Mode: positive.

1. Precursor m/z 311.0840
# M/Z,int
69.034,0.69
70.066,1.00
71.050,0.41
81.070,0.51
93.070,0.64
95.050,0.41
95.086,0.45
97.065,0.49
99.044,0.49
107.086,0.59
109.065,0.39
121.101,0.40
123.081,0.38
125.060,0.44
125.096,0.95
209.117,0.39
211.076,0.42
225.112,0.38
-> Fragments with one fitting formula: 107.086 C8H11+, 95.086 C7H11+, 93.070 C7H9+, 81.070 C6H9+, 71.050 C4H7O+, 70.066 C4H8N+, 69.034 C4H5O+. No formula scored well. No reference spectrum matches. RT = 164 s

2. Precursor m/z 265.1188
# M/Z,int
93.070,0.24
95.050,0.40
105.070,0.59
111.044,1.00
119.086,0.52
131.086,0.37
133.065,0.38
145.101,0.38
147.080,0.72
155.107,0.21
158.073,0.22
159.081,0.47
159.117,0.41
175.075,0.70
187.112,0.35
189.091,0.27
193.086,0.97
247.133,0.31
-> [M+H]+ of C13H16N2O4, probably Phenylacetylglutamine, NC(=O)CCC(NC(=O)Cc1ccccc1)C(=O)O. A better scan would help confirm this. RT = 166 s.
Candidates for C13H16N2O4 [M+H]+, with the chance of each: 0.72 Phenylacetylglutamine, NC(=O)CCC(NC(=O)Cc1ccccc1)C(=O)O; 0.28 other
Annotated peaks: 193.086 = C11H13O3+; 189.091 = C12H13O2+; 175.075 = C11H11O2+; 159.117 = C12H15+; 159.081 = C11H11O+; 158.073 = C11H10O+•; 155.107 = C9H15O2+; 147.080 = C10H11O+; 145.101 = C11H13+; 133.065 = C9H9O+; 131.086 = C10H11+; 119.086 = C9H11+; 111.044 = C6H7O2+; 105.070 = C8H9+; 95.050 = C6H7O+; 93.070 = C7H9+ (piece *Cc1ccccc1)

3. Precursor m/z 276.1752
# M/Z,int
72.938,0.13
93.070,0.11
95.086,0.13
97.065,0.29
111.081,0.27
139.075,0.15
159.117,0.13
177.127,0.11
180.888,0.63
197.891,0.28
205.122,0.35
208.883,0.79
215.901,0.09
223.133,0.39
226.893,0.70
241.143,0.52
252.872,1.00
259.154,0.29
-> Fragments with one fitting formula: 95.086 C7H11+, 93.070 C7H9+. No formula scored well. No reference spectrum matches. RT = 163 s

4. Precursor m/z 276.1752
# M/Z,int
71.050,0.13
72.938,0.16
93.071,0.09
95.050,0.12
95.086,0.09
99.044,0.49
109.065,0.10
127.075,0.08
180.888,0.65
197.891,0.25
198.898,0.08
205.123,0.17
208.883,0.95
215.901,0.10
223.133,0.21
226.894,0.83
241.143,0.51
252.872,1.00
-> Fragments with one fitting formula: 95.086 C7H11+, 93.071 C7H9+, 71.050 C4H7O+. No formula scored well. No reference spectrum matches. RT = 166 s

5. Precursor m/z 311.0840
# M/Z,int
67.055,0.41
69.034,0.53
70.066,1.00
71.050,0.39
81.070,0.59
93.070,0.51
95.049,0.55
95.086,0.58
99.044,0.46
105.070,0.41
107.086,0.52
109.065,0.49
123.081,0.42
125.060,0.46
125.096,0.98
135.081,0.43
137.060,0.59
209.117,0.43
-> Fragments with one fitting formula: 107.086 C8H11+, 105.070 C8H9+, 95.086 C7H11+, 93.070 C7H9+, 81.070 C6H9+, 71.050 C4H7O+, 70.066 C4H8N+, 69.034 C4H5O+, 67.055 C5H7+. No formula scored well. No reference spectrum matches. RT = 165 s

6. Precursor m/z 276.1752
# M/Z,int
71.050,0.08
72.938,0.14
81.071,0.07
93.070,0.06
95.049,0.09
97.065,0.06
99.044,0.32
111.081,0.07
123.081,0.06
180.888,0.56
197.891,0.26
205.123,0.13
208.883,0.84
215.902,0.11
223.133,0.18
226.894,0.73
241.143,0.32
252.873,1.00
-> Fragments with one fitting formula: 93.070 C7H9+, 81.071 C6H9+, 71.050 C4H7O+. No formula scored well. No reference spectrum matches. RT = 166 s

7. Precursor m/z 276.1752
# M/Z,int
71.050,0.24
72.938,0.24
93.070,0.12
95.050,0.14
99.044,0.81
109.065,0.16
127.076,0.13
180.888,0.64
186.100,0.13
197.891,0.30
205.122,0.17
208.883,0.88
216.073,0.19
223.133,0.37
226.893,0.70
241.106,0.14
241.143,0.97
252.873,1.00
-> Fragments with one fitting formula: 93.070 C7H9+. No formula scored well. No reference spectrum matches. RT = 167 s

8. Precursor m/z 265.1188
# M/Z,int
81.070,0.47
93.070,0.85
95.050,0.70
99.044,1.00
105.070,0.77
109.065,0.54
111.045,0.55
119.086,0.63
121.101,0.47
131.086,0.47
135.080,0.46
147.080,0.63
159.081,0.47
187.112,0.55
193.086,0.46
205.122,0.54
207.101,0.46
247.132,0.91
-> [M+H]+ of C13H16N2O4, probably Phenylacetylglutamine, NC(=O)CCC(NC(=O)Cc1ccccc1)C(=O)O. A better scan would help confirm this. RT = 162 s.
Candidates for C13H16N2O4 [M+H]+, with the chance of each: 0.72 Phenylacetylglutamine, NC(=O)CCC(NC(=O)Cc1ccccc1)C(=O)O; 0.28 other
Annotated peaks: 207.101 = C12H15O3+; 193.086 = C11H13O3+; 159.081 = C11H11O+; 147.080 = C10H11O+; 135.080 = C9H11O+; 131.086 = C10H11+; 121.101 = C9H13+; 119.086 = C9H11+; 111.045 = C6H7O2+; 109.065 = C7H9O+; 105.070 = C8H9+; 99.044 = C5H7O2+; 95.050 = C6H7O+; 93.070 = C7H9+ (piece *Cc1ccccc1); 81.070 = C6H9+

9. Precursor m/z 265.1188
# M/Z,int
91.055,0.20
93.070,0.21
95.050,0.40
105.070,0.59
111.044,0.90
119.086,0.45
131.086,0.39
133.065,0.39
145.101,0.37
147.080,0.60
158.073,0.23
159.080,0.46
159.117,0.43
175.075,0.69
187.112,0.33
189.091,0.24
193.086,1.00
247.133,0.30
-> [M+H]+ of C13H16N2O4, probably Phenylacetylglutamine, NC(=O)CCC(NC(=O)Cc1ccccc1)C(=O)O. A better scan would help confirm this. RT = 165 s.
Candidates for C13H16N2O4 [M+H]+, with the chance of each: 0.72 Phenylacetylglutamine, NC(=O)CCC(NC(=O)Cc1ccccc1)C(=O)O; 0.28 other
Annotated peaks: 193.086 = C11H13O3+; 189.091 = C12H13O2+; 175.075 = C11H11O2+; 159.117 = C12H15+; 159.080 = C11H11O+; 158.073 = C11H10O+•; 147.080 = C10H11O+; 145.101 = C11H13+; 133.065 = C9H9O+; 131.086 = C10H11+; 119.086 = C9H11+; 111.044 = C6H7O2+; 105.070 = C8H9+; 95.050 = C6H7O+; 93.070 = C7H9+ (piece *Cc1ccccc1); 91.055 = C7H7+ benzyl/tropylium

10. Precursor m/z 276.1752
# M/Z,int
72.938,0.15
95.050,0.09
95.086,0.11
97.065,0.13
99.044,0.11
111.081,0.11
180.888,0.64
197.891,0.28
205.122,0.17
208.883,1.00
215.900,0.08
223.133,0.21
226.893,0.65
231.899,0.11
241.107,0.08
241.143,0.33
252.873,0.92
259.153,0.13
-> Fragments with one fitting formula: 95.086 C7H11+. No formula scored well. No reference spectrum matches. RT = 165 s

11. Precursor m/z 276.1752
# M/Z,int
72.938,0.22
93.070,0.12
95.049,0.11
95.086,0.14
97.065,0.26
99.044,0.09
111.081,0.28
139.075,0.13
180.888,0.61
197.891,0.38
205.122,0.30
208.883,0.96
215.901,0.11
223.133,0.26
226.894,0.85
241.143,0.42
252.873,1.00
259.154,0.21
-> Fragments with one fitting formula: 95.086 C7H11+, 93.070 C7H9+. No formula scored well. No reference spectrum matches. RT = 163 s

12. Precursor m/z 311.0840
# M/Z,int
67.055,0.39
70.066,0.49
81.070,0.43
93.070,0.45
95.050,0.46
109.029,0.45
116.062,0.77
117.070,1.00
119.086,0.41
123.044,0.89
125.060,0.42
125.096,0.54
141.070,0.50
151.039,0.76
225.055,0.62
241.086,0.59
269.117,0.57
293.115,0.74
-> Fragments with one fitting formula: 141.070 C11H9+, 119.086 C9H11+, 117.070 C9H9+, 93.070 C7H9+, 81.070 C6H9+, 70.066 C4H8N+, 67.055 C5H7+. No formula scored well. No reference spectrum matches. RT = 167 s

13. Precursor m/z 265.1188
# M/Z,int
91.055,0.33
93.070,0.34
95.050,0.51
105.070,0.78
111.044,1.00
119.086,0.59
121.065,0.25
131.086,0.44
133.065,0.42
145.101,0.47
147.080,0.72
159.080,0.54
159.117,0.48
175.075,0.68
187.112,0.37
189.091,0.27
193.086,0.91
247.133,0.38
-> [M+H]+ of C13H16N2O4, probably Phenylacetylglutamine, NC(=O)CCC(NC(=O)Cc1ccccc1)C(=O)O. A better scan would help confirm this. RT = 163 s.
Candidates for C13H16N2O4 [M+H]+, with the chance of each: 0.72 Phenylacetylglutamine, NC(=O)CCC(NC(=O)Cc1ccccc1)C(=O)O; 0.28 other
Annotated peaks: 193.086 = C11H13O3+; 189.091 = C12H13O2+; 175.075 = C11H11O2+; 159.117 = C12H15+; 159.080 = C11H11O+; 147.080 = C10H11O+; 145.101 = C11H13+; 133.065 = C9H9O+; 131.086 = C10H11+; 121.065 = C8H9O+ (piece *C(=O)Cc1ccccc1); 119.086 = C9H11+; 111.044 = C6H7O2+; 105.070 = C8H9+; 95.050 = C6H7O+; 93.070 = C7H9+ (piece *Cc1ccccc1); 91.055 = C7H7+ benzyl/tropylium

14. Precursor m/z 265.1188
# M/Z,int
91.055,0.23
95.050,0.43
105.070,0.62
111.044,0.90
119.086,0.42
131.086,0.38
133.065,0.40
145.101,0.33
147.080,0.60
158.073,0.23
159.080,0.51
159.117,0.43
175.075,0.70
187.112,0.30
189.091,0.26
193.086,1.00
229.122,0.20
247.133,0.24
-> [M+H]+ of C13H16N2O4, probably Phenylacetylglutamine, NC(=O)CCC(NC(=O)Cc1ccccc1)C(=O)O. A better scan would help confirm this. RT = 166 s.
Candidates for C13H16N2O4 [M+H]+, with the chance of each: 0.72 Phenylacetylglutamine, NC(=O)CCC(NC(=O)Cc1ccccc1)C(=O)O; 0.28 other
Annotated peaks: 193.086 = C11H13O3+; 189.091 = C12H13O2+; 175.075 = C11H11O2+; 159.117 = C12H15+; 159.080 = C11H11O+; 158.073 = C11H10O+•; 147.080 = C10H11O+; 145.101 = C11H13+; 133.065 = C9H9O+; 131.086 = C10H11+; 119.086 = C9H11+; 111.044 = C6H7O2+; 105.070 = C8H9+; 95.050 = C6H7O+; 91.055 = C7H7+ benzyl/tropylium

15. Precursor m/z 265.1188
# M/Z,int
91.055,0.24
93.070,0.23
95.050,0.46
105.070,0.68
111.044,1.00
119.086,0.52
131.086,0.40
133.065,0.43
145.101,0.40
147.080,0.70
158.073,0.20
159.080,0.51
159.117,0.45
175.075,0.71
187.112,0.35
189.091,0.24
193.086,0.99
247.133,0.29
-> [M+H]+ of C13H16N2O4, probably Phenylacetylglutamine, NC(=O)CCC(NC(=O)Cc1ccccc1)C(=O)O. A better scan would help confirm this. RT = 164 s.
Candidates for C13H16N2O4 [M+H]+, with the chance of each: 0.72 Phenylacetylglutamine, NC(=O)CCC(NC(=O)Cc1ccccc1)C(=O)O; 0.28 other
Annotated peaks: 193.086 = C11H13O3+; 189.091 = C12H13O2+; 175.075 = C11H11O2+; 159.117 = C12H15+; 159.080 = C11H11O+; 158.073 = C11H10O+•; 147.080 = C10H11O+; 145.101 = C11H13+; 133.065 = C9H9O+; 131.086 = C10H11+; 119.086 = C9H11+; 111.044 = C6H7O2+; 105.070 = C8H9+; 95.050 = C6H7O+; 93.070 = C7H9+ (piece *Cc1ccccc1); 91.055 = C7H7+ benzyl/tropylium

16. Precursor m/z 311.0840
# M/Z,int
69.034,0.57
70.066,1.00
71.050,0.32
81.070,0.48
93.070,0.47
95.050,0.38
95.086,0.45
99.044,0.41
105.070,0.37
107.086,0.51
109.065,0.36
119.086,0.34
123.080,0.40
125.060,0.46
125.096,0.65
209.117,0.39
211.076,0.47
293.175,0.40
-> Fragments with one fitting formula: 119.086 C9H11+, 107.086 C8H11+, 105.070 C8H9+, 95.086 C7H11+, 95.050 C6H7O+, 93.070 C7H9+, 81.070 C6H9+, 71.050 C4H7O+, 70.066 C4H8N+, 69.034 C4H5O+. No formula scored well. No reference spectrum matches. RT = 164 s

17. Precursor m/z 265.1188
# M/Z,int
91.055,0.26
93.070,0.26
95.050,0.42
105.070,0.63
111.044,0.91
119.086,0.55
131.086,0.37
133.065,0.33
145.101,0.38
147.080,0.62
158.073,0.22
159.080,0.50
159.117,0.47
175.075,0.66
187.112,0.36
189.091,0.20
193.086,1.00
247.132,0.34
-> [M+H]+ of C13H16N2O4, probably Phenylacetylglutamine, NC(=O)CCC(NC(=O)Cc1ccccc1)C(=O)O. A better scan would help confirm this. RT = 167 s.
Candidates for C13H16N2O4 [M+H]+, with the chance of each: 0.72 Phenylacetylglutamine, NC(=O)CCC(NC(=O)Cc1ccccc1)C(=O)O; 0.28 other
Annotated peaks: 193.086 = C11H13O3+; 189.091 = C12H13O2+; 175.075 = C11H11O2+; 159.117 = C12H15+; 159.080 = C11H11O+; 158.073 = C11H10O+•; 147.080 = C10H11O+; 145.101 = C11H13+; 133.065 = C9H9O+; 131.086 = C10H11+; 119.086 = C9H11+; 111.044 = C6H7O2+; 105.070 = C8H9+; 95.050 = C6H7O+; 93.070 = C7H9+ (piece *Cc1ccccc1); 91.055 = C7H7+ benzyl/tropylium

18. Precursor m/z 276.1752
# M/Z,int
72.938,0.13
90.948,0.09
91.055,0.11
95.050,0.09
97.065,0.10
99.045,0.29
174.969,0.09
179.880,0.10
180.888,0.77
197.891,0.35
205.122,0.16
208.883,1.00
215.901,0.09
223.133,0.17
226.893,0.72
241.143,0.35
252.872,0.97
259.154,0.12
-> Fragments with one fitting formula: 91.055 C7H7+. No formula scored well. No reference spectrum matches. RT = 165 s

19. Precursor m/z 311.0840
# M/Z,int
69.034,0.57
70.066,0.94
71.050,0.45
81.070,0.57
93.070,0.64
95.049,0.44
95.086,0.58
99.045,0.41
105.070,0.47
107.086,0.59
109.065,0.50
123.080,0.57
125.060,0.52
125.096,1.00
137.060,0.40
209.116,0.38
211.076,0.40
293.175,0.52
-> Fragments with one fitting formula: 107.086 C8H11+, 105.070 C8H9+, 95.086 C7H11+, 93.070 C7H9+, 81.070 C6H9+, 71.050 C4H7O+, 70.066 C4H8N+, 69.034 C4H5O+. No formula scored well. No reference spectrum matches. RT = 165 s

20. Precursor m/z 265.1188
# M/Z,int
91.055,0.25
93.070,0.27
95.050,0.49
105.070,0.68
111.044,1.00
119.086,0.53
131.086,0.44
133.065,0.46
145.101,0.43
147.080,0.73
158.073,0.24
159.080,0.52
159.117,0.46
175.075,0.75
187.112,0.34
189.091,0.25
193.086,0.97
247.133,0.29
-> [M+H]+ of C13H16N2O4, probably Phenylacetylglutamine, NC(=O)CCC(NC(=O)Cc1ccccc1)C(=O)O. Class: Carboxylic acids and derivatives. A better scan would help confirm this. RT = 163 s.
Candidates for C13H16N2O4 [M+H]+, with the chance of each: 0.72 Phenylacetylglutamine, NC(=O)CCC(NC(=O)Cc1ccccc1)C(=O)O; 0.28 other
Annotated peaks: 193.086 = C11H13O3+; 189.091 = C12H13O2+; 175.075 = C11H11O2+; 159.117 = C12H15+; 159.080 = C11H11O+; 158.073 = C11H10O+•; 147.080 = C10H11O+; 145.101 = C11H13+; 133.065 = C9H9O+; 131.086 = C10H11+; 119.086 = C9H11+; 111.044 = C6H7O2+; 105.070 = C8H9+; 95.050 = C6H7O+; 93.070 = C7H9+ (piece *Cc1ccccc1); 91.055 = C7H7+ benzyl/tropylium

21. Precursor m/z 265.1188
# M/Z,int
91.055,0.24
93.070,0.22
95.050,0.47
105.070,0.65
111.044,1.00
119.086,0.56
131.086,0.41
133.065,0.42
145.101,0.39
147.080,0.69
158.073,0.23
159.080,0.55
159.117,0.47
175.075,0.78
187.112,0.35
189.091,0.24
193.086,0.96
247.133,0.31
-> [M+H]+ of C13H16N2O4, probably Phenylacetylglutamine, NC(=O)CCC(NC(=O)Cc1ccccc1)C(=O)O. A better scan would help confirm this. RT = 165 s.
Candidates for C13H16N2O4 [M+H]+, with the chance of each: 0.72 Phenylacetylglutamine, NC(=O)CCC(NC(=O)Cc1ccccc1)C(=O)O; 0.28 other
Annotated peaks: 193.086 = C11H13O3+; 189.091 = C12H13O2+; 175.075 = C11H11O2+; 159.117 = C12H15+; 159.080 = C11H11O+; 158.073 = C11H10O+•; 147.080 = C10H11O+; 145.101 = C11H13+; 133.065 = C9H9O+; 131.086 = C10H11+; 119.086 = C9H11+; 111.044 = C6H7O2+; 105.070 = C8H9+; 95.050 = C6H7O+; 93.070 = C7H9+ (piece *Cc1ccccc1); 91.055 = C7H7+ benzyl/tropylium

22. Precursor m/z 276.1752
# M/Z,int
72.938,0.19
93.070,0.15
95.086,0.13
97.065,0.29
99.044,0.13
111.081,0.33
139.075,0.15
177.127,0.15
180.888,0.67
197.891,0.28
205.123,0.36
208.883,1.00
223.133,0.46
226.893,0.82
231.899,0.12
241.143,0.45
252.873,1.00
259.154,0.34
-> Fragments with one fitting formula: 95.086 C7H11+, 93.070 C7H9+. No formula scored well. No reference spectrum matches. RT = 162 s

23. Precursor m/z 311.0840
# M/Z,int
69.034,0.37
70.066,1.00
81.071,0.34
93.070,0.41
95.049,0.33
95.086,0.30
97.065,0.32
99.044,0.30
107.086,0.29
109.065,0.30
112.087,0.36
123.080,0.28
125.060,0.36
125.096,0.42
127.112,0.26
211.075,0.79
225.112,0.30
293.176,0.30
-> Fragments with one fitting formula: 107.086 C8H11+, 95.086 C7H11+, 93.070 C7H9+, 81.071 C6H9+, 70.066 C4H8N+, 69.034 C4H5O+. No formula scored well. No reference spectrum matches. RT = 162 s

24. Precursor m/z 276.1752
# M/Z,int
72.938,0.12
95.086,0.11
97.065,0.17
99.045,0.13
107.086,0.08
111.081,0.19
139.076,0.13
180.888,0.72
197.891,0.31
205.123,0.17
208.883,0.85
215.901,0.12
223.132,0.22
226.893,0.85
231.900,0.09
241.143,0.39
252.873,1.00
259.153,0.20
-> Fragments with one fitting formula: 99.045 C5H7O2+, 97.065 C6H9O+, 95.086 C7H11+. No formula scored well. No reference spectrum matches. RT = 164 s

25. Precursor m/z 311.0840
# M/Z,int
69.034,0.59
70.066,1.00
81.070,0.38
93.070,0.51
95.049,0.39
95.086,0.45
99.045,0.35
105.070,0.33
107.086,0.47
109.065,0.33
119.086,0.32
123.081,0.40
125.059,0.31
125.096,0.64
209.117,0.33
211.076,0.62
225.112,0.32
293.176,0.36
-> Fragments with one fitting formula: 119.086 C9H11+, 107.086 C8H11+, 105.070 C8H9+, 95.086 C7H11+, 93.070 C7H9+, 81.070 C6H9+, 70.066 C4H8N+, 69.034 C4H5O+. No formula scored well. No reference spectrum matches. RT = 163 s

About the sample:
Source given for the study: chemicals
Mass spectrometer: Q Exactive Plus
Study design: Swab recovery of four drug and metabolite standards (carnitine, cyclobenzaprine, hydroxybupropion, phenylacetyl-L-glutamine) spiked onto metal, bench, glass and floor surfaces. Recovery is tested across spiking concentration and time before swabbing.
Time: 10080 min
Dose: 0.00005 uM
Setting: Metal surface
Material: cyclobenzaprine
Project: Swabbing Project Massive Documents data
Keywords: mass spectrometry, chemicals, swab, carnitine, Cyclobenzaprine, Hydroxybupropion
